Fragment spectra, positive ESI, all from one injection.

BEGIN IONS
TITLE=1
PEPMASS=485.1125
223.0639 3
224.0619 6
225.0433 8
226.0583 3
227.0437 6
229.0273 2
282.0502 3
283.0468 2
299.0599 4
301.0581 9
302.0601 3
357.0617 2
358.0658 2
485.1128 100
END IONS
Likely siloxane background ion. This scan alone may not settle the call. (p = 0.93). Retention time: 8.3 min.

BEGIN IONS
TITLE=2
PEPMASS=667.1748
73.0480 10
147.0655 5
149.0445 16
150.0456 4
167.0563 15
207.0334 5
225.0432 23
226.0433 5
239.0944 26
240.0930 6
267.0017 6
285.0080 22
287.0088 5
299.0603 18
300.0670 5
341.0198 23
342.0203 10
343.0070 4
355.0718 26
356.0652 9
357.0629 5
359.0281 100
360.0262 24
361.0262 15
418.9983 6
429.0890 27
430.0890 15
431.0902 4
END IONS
Likely siloxane background ion. (p = 0.95). Retention time: 10.0 min.

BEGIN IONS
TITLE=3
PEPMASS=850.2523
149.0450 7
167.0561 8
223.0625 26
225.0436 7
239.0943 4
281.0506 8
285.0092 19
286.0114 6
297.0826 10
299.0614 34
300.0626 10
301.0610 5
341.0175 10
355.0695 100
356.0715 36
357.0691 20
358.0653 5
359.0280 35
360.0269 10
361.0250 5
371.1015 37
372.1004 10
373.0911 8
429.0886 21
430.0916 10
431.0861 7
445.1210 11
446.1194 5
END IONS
Likely siloxane background ion. (p = 0.95). Retention time: 10.9 min.

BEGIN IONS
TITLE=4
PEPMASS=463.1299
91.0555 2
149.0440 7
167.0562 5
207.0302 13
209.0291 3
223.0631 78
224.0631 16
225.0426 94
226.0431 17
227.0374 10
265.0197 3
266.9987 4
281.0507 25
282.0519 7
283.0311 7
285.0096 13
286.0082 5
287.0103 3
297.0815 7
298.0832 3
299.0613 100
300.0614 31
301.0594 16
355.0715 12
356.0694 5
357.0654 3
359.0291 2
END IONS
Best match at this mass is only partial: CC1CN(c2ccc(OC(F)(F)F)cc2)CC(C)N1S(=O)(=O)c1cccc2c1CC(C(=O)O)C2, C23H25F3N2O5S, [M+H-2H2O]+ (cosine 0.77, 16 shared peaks). Retention time: 8.3 min.

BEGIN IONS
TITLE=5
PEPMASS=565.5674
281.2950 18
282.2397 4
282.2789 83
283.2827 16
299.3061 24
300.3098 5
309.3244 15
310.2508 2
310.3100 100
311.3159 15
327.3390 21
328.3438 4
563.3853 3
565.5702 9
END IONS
Likely N-[2-(hexadecanoylamino)ethyl]octadecanamide, CCCCCCCCCCCCCCCCCC(=O)NCCNC(=O)CCCCCCCCCCCCCCC or a close isomer (C36H72N2O2, [M+H]+). Likely class: Fatty Acyls. (p = 0.73). Retention time: 10.0 min.
Annotated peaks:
- 281.2950 = C18H37N2+
- 282.2789 = C18H36NO+
- 299.3061 = C18H39N2O+
- 309.3244 = C20H41N2+
- 310.3100 = C20H40NO+
- 327.3390 = C20H43N2O+
- 565.5702 = C36H73N2O2+ precursor
Candidates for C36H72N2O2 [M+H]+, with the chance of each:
- N-[2-(hexadecanoylamino)ethyl]octadecanamide, CCCCCCCCCCCCCCCCCC(=O)NCCNC(=O)CCCCCCCCCCCCCCC: 0.73
- not listed: 0.27

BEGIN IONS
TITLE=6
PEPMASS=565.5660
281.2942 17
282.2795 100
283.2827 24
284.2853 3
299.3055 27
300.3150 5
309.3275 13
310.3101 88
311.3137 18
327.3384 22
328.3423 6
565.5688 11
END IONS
Likely N-[2-(hexadecanoylamino)ethyl]octadecanamide, CCCCCCCCCCCCCCCCCC(=O)NCCNC(=O)CCCCCCCCCCCCCCC or a close isomer (C36H72N2O2, [M+H]+). (p = 0.73). Retention time: 10.5 min.
Annotated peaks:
- 281.2942 = C18H37N2+
- 282.2795 = C18H36NO+
- 299.3055 = C18H39N2O+
- 309.3275 = C20H41N2+
- 310.3101 = C20H40NO+
- 327.3384 = C20H43N2O+
- 565.5688 = C36H73N2O2+ precursor
Candidates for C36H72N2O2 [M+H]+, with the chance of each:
- N-[2-(hexadecanoylamino)ethyl]octadecanamide, CCCCCCCCCCCCCCCCCC(=O)NCCNC(=O)CCCCCCCCCCCCCCC: 0.73
- not listed: 0.27

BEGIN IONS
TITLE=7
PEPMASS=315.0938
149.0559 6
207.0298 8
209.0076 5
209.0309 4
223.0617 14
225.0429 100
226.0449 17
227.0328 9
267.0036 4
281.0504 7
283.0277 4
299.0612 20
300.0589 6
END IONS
Likely siloxane background ion. (p = 0.95). Retention time: 6.6 min.

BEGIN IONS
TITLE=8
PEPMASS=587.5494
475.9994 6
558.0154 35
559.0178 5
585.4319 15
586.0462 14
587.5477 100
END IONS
Best ion formula, uncertain: C36H72N2NaO2+. This ion alone may not settle the call. Retention time: 10.2 min.

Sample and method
MS platform: maXis
Study design: Untargeted metabolomics survey of fermented liquids, beverages and infant formulas from the Global FoodOmics project, extracted with ethanol. The runs cover many different food types with no treatment design; blanks and standard mixes are included.
Method: C18 RP-UHPLC, positive polarity, maXis Impact
Run type: blank
Project: GFOP - Food - Plate18 fermentedLQ
MassIVE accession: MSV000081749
